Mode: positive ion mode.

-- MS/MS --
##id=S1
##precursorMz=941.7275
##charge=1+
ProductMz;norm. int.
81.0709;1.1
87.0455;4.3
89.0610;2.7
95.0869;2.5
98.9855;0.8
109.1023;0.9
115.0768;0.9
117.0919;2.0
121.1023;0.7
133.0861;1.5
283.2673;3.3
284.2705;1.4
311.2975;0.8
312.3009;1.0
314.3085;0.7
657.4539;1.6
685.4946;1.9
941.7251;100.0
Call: Best ion formula, uncertain: C52H102NaO12+. This scan alone may not settle the call. RT = 389 s

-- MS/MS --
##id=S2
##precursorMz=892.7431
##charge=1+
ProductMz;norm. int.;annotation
95.0860;2.2;
283.2628;100.0;C18H35O2+
284.2661;19.6;
311.2940;96.1;C20H39O2+
312.2972;21.0;
892.7426;3.4;precursor
Call: [M+NH4]+ of C50H98O11; probably CCCCCCCCCCCCCCCCCC(=O)OCCOCCOCCOCCOCCOCCOCCOCCOC(=O)CCCCCCCCCCCCCCC or a near isomer. Class: Glycerolipids. Estimated probability 0.75. RT = 389 s.
Structure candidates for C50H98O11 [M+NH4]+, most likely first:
- CCCCCCCCCCCCCCCCCC(=O)OCCOCCOCCOCCOCCOCCOCCOCCOC(=O)CCCCCCCCCCCCCCC: 0.75
- something else: 0.25

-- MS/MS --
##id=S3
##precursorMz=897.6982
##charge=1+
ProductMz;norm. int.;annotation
98.9845;1.2;
283.2635;1.0;C18H35O2+
284.2657;1.1;
285.2689;0.8;
311.2938;1.1;C20H39O2+
312.2971;1.4;
313.3006;1.0;
613.4285;1.5;C32H62NaO9+
641.4598;1.2;C34H66NaO9+
642.4661;0.5;
897.6988;100.0;precursor
Call: Tentatively CCCCCCCCCCCCCCCCCC(=O)OCCOCCOCCOCCOCCOCCOCCOCCOC(=O)CCCCCCCCCCCCCCC or a related isomer (C50H98O11, [M+Na]+). Estimated probability 0.52. RT = 389 s.
Structure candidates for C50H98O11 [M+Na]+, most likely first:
- CCCCCCCCCCCCCCCCCC(=O)OCCOCCOCCOCCOCCOCCOCCOCCOC(=O)CCCCCCCCCCCCCCC: 0.52
- something else: 0.48

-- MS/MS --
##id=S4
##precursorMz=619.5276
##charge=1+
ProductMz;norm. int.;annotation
81.0704;54.7;C6H9+
83.0861;32.8;C6H11+
93.0703;19.3;C7H9+
95.0859;66.6;C7H11+
97.1016;25.2;C7H13+
107.0858;17.3;C8H11+
109.1015;38.9;C8H13+
111.1171;12.2;C8H15+
121.1013;30.0;
123.1169;21.7;C9H15+
135.1168;21.1;C10H15+
149.1325;12.5;C11H17+
337.2732;17.6;C21H37O3+
339.2888;24.8;C21H39O3+
527.4822;19.4;C36H63O2+ (loss of C3H8O3)
601.5182;100.0;C39H69O4+ (loss of H2O)
602.5219;56.2;
619.5283;28.6;precursor
Call: C39H71O5+; most likely C39H70O5 as [M+H]+. No structure assigned. Estimated probability 0.80. RT = 391 s

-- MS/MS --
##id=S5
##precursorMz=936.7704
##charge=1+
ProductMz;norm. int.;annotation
81.0704;2.0;
89.0602;2.1;
95.0860;3.0;
283.2628;99.5;C18H35O2+
284.2661;20.3;
309.2783;3.2;
311.2940;100.0;C20H39O2+
312.2973;23.3;
936.7717;4.7;precursor
Call: [M+NH4]+ of C52H102O12; probably CCCCCCCCCCCCCCCCCC(=O)OCCOCCOCCOCCOCCOCCOCCOCCOCCOC(=O)CCCCCCCCCCCCCCC or a near isomer. Class: Glycerolipids. Estimated probability 0.75. RT = 392 s.
Structure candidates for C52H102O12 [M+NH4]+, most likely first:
- CCCCCCCCCCCCCCCCCC(=O)OCCOCCOCCOCCOCCOCCOCCOCCOCCOC(=O)CCCCCCCCCCCCCCC: 0.75
- something else: 0.25

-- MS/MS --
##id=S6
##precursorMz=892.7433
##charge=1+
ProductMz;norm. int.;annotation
283.2627;100.0;C18H35O2+
284.2660;20.1;
311.2939;95.2;C20H39O2+
312.2971;21.3;
892.7427;4.5;precursor
Call: [M+NH4]+ of C50H98O11; probably CCCCCCCCCCCCCCCCCC(=O)OCCOCCOCCOCCOCCOCCOCCOCCOC(=O)CCCCCCCCCCCCCCC or a near isomer. Class: Glycerolipids. Estimated probability 0.75. RT = 395 s.
Structure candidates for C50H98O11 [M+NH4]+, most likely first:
- CCCCCCCCCCCCCCCCCC(=O)OCCOCCOCCOCCOCCOCCOCCOCCOC(=O)CCCCCCCCCCCCCCC: 0.75
- something else: 0.25

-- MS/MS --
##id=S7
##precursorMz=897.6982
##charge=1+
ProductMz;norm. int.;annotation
98.9845;0.7;
283.2622;0.7;C18H35O2+
284.2659;0.9;
285.2692;0.6;
311.2939;0.7;C20H39O2+
312.2975;1.1;
313.3000;0.6;
613.4286;1.4;C32H62NaO9+
614.4278;0.7;
641.4596;1.5;C34H66NaO9+
642.4644;0.6;
897.6990;100.0;precursor
Call: Tentatively CCCCCCCCCCCCCCCCCC(=O)OCCOCCOCCOCCOCCOCCOCCOCCOC(=O)CCCCCCCCCCCCCCC or a related isomer (C50H98O11, [M+Na]+). Estimated probability 0.51. RT = 395 s.
Structure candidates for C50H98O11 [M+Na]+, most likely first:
- CCCCCCCCCCCCCCCCCC(=O)OCCOCCOCCOCCOCCOCCOCCOCCOC(=O)CCCCCCCCCCCCCCC: 0.51
- something else: 0.49

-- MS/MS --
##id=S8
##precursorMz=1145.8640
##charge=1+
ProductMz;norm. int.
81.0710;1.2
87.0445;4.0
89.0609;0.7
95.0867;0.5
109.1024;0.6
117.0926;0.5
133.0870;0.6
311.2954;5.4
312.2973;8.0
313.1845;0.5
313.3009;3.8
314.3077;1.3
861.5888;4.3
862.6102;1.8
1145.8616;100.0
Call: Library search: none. No formula scored well. Small ions: 87.0445 C4H7O2+. RT = 396 s

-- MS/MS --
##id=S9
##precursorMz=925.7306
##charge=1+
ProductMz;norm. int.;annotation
283.2631;0.7;C18H35O2+
311.2939;2.1;C20H39O2+
312.2975;2.1;
313.3000;1.3;
314.3033;0.7;
641.4586;2.2;C34H66NaO9+
642.4633;0.8;
925.7302;100.0;precursor
Call: Tentatively CCCCCCCCCCCCCCCCCC(=O)OCCOCCOCCOCCOCCOCCOCCOCCOC(=O)CCCCCCCCCCCCCCCCC or a related isomer (C52H102O11, [M+Na]+). Estimated probability 0.51. RT = 397 s.
Structure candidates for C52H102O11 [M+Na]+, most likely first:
- CCCCCCCCCCCCCCCCCC(=O)OCCOCCOCCOCCOCCOCCOCCOCCOC(=O)CCCCCCCCCCCCCCCCC: 0.51
- something else: 0.49

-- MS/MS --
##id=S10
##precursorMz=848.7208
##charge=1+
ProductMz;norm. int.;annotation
283.2627;98.4;C18H35O2+
284.2661;19.4;
311.2939;100.0;C20H39O2+
312.2973;22.4;
848.7275;3.6;precursor
Call: [M+NH4]+ of C48H94O10; probably CCCCCCCCCCCCCCCCCC(=O)OCCOCCOCCOCCOCCOCCOCCOC(=O)CCCCCCCCCCCCCCC or a near isomer. Class: Glycerolipids. Estimated probability 0.75. RT = 398 s.
Structure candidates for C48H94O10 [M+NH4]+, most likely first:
- CCCCCCCCCCCCCCCCCC(=O)OCCOCCOCCOCCOCCOCCOCCOC(=O)CCCCCCCCCCCCCCC: 0.75
- something else: 0.25

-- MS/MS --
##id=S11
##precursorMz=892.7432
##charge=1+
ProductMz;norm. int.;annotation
95.0859;2.3;
283.2628;100.0;C18H35O2+
284.2661;18.9;
311.2940;93.0;C20H39O2+
312.2971;20.7;
892.7437;4.2;precursor
Call: [M+NH4]+ of C50H98O11; probably CCCCCCCCCCCCCCCCCC(=O)OCCOCCOCCOCCOCCOCCOCCOCCOC(=O)CCCCCCCCCCCCCCC or a near isomer. Class: Glycerolipids. Estimated probability 0.75. RT = 400 s.
Structure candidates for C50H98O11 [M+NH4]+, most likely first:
- CCCCCCCCCCCCCCCCCC(=O)OCCOCCOCCOCCOCCOCCOCCOCCOC(=O)CCCCCCCCCCCCCCC: 0.75
- something else: 0.25

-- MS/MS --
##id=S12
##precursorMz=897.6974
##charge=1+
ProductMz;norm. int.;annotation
89.0611;0.5;
98.9845;1.5;
117.0547;2.1;C5H9O3+
117.0911;0.7;C6H13O2+
283.2625;1.0;C18H35O2+
284.2660;1.0;
285.2692;0.6;
613.4293;1.4;C32H62NaO9+
614.4293;0.5;
641.4599;1.1;C34H66NaO9+
642.4605;0.6;
897.6987;100.0;precursor
Call: Best ion formula, uncertain: C50H98NaO11+. Estimated probability 0.58. RT = 401 s.
Structure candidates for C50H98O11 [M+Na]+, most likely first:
- CCCCCCCCCCCCCCCCCC(=O)OCCOCCOCCOCCOCCOCCOCCOCCOC(=O)CCCCCCCCCCCCCCC: 0.53
- something else: 0.47

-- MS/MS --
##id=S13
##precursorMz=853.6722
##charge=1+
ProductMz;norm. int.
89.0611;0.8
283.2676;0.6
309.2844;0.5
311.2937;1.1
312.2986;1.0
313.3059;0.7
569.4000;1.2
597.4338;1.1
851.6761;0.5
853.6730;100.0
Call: Best ion formula, uncertain: C48H94NaO10+. This scan alone may not settle the call. RT = 401 s

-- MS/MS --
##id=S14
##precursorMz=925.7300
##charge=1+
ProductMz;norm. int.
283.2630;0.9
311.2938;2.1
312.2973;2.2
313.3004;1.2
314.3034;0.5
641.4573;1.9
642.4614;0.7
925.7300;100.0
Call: Best ion formula, uncertain: C52H102NaO11+. RT = 403 s

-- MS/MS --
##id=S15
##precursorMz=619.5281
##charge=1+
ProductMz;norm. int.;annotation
81.0704;92.8;C6H9+
83.0861;50.9;C6H11+
93.0703;29.2;C7H9+
95.0859;100.0;C7H11+
97.1016;47.4;C7H13+
107.0858;28.2;C8H11+
109.1014;55.6;C8H13+
121.1013;43.3;
123.1169;32.8;C9H15+
133.1012;21.3;
135.1168;36.5;C10H15+
200.2371;51.9;
337.2733;39.8;C21H37O3+
339.2886;43.9;C21H39O3+
527.4814;33.4;C36H63O2+ (loss of C3H8O3)
601.5184;81.9;C39H69O4+ (loss of H2O)
602.5217;51.4;
619.5284;74.2;precursor
Call: C39H71O5+; most likely C39H70O5 as [M+H]+. No structure assigned. Estimated probability 0.79. RT = 404 s

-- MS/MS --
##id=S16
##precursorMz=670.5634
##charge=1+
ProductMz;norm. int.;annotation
81.0704;56.0;C6H9+
83.0861;36.6;C6H11+
93.0703;23.7;C7H9+
95.0860;65.1;C7H11+
97.1016;29.6;C7H13+
107.0870;16.4;
109.1015;61.1;C8H13+
121.1013;28.3;
123.1185;16.0;
135.1169;23.1;C10H15+
283.2628;34.5;C18H35O2+
337.2731;30.1;C21H37O3+
339.2889;77.8;C21H39O3+
340.2922;19.2;
353.2685;34.4;C21H37O4+
493.3885;34.8;
601.5183;100.0;
602.5217;57.2;
Call: The ion is C39H76NO7+. Estimated probability 0.91. RT = 405 s

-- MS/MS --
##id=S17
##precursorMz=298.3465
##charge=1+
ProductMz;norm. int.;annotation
87.0453;1.1;
89.0602;2.9;
102.1292;1.8;
133.0876;1.8;
186.2215;19.9;C12H28N+
187.2244;2.5;
283.1757;2.1;
298.3464;100.0;precursor
Call: Best ion formula, uncertain: C20H44N+. Estimated probability 0.66. RT = 405 s

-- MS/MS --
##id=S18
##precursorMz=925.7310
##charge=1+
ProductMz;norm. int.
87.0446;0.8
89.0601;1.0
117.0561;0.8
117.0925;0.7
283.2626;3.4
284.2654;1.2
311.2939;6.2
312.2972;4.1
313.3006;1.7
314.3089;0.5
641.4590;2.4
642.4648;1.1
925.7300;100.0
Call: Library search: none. No formula scored well. Small ions: 89.0601 C4H9O2+, 87.0446 C4H7O2+. Possible markers: 89.0601 (polyethylene glycol unit). RT = 408 s

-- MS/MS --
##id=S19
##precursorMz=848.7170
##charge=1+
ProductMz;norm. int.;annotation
95.0858;2.3;
283.2626;100.0;C18H35O2+
284.2659;20.0;
311.2937;95.8;C20H39O2+
312.2970;20.8;
848.7170;3.0;precursor
Call: [M+NH4]+ of C48H94O10; probably CCCCCCCCCCCCCCCCCC(=O)OCCOCCOCCOCCOCCOCCOCCOC(=O)CCCCCCCCCCCCCCC or a near isomer. Class: Glycerolipids. Estimated probability 0.75. RT = 409 s.
Structure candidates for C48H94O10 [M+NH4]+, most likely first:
- CCCCCCCCCCCCCCCCCC(=O)OCCOCCOCCOCCOCCOCCOCCOC(=O)CCCCCCCCCCCCCCC: 0.75
- something else: 0.25

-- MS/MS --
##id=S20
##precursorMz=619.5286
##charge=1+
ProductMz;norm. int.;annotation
81.0704;95.1;C6H9+
83.0861;53.7;C6H11+
89.0603;24.1;
93.0704;34.6;C7H9+
95.0860;100.0;C7H11+
97.1017;43.5;C7H13+
107.0858;27.5;C8H11+
109.1015;53.8;C8H13+
121.1028;36.5;
123.1172;24.5;C9H15+
133.1030;22.0;
135.1171;31.6;C10H15+
283.2671;25.1;
337.2733;41.8;C21H37O3+
339.2888;50.9;C21H39O3+
527.4825;42.7;C36H63O2+ (loss of C3H8O3)
601.5189;82.4;C39H69O4+ (loss of H2O)
602.5220;48.1;
Call: C39H71O5+; most likely C39H70O5 as [M+H]+. No structure assigned. Estimated probability 0.79. RT = 410 s

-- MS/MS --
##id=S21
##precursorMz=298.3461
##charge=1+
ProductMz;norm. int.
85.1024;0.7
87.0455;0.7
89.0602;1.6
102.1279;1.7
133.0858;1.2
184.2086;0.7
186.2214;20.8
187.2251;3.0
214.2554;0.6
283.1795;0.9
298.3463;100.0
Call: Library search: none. Ranked ion formulas (unconfirmed): C20H44N+, score 0.64. Under C20H44N+: peaks explained: 186.2214 C12H28N+, 102.1279 C6H16N+. RT = 411 s

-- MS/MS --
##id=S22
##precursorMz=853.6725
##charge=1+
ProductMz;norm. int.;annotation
87.0445;0.6;C4H7O2+
117.0913;0.5;C6H13O2+
283.2624;0.6;C18H35O2+
284.2710;0.6;
569.4012;1.2;C30H58NaO8+
597.4333;1.2;C32H62NaO8+
853.6729;100.0;precursor
Call: Tentatively CCCCCCCCCCCCCCCCCC(=O)OCCOCCOCCOCCOCCOCCOCCOC(=O)CCCCCCCCCCCCCCC or a related isomer (C48H94O10, [M+Na]+). Estimated probability 0.61. RT = 412 s.
Structure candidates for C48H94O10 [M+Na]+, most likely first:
- CCCCCCCCCCCCCCCCCC(=O)OCCOCCOCCOCCOCCOCCOCCOC(=O)CCCCCCCCCCCCCCC: 0.61
- something else: 0.39

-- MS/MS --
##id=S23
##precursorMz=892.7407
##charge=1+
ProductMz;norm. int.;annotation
81.0705;2.3;
83.0860;2.0;
85.1017;2.0;
89.0601;2.6;
95.0858;3.0;
117.0914;2.3;
255.2313;8.0;C16H31O2+
269.2471;28.2;C17H33O2+
283.2628;100.0;C18H35O2+
284.2663;13.8;
297.2788;6.8;C19H37O2+
309.2779;2.5;
311.2940;73.3;C20H39O2+
312.2974;17.6;
892.7488;3.0;precursor
Call: [M+NH4]+ of C50H98O11; probably CCCCCCCCCCCCCCCCCC(=O)OCCOCCOCCOCCOCCOCCOCCOCCOC(=O)CCCCCCCCCCCCCCC or a near isomer. Class: Glycerolipids. Estimated probability 0.73. RT = 413 s.
Structure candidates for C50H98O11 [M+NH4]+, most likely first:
- CCCCCCCCCCCCCCCCCC(=O)OCCOCCOCCOCCOCCOCCOCCOCCOC(=O)CCCCCCCCCCCCCCC: 0.73
- something else: 0.27

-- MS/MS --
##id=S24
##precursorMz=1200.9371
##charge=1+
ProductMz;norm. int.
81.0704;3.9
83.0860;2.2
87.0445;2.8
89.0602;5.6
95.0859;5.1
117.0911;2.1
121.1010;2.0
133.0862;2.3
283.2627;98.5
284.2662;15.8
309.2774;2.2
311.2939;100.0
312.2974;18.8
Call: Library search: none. No formula scored well. Small ions: 95.0859 C7H11+, 89.0602 C4H9O2+. RT = 415 s

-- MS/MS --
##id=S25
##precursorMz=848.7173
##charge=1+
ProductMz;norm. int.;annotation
95.0859;2.3;
283.2627;100.0;C18H35O2+
284.2660;20.1;
311.2939;97.9;C20H39O2+
312.2971;21.6;
848.7170;3.3;precursor
Call: [M+NH4]+ of C48H94O10; probably CCCCCCCCCCCCCCCCCC(=O)OCCOCCOCCOCCOCCOCCOCCOC(=O)CCCCCCCCCCCCCCC or a near isomer. Estimated probability 0.75. RT = 415 s.
Structure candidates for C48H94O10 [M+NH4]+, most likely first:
- CCCCCCCCCCCCCCCCCC(=O)OCCOCCOCCOCCOCCOCCOCCOC(=O)CCCCCCCCCCCCCCC: 0.75
- something else: 0.25

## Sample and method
Source: Homo sapiens
MS platform: Q Exactive
Preparation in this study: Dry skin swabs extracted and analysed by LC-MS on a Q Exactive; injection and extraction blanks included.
Clinical group: post rupture
Material: skin swab, left hip (dry swab)
Time: 14 days since placement
Project: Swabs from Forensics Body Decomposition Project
Tags: Corpse, Swab, Decomposition
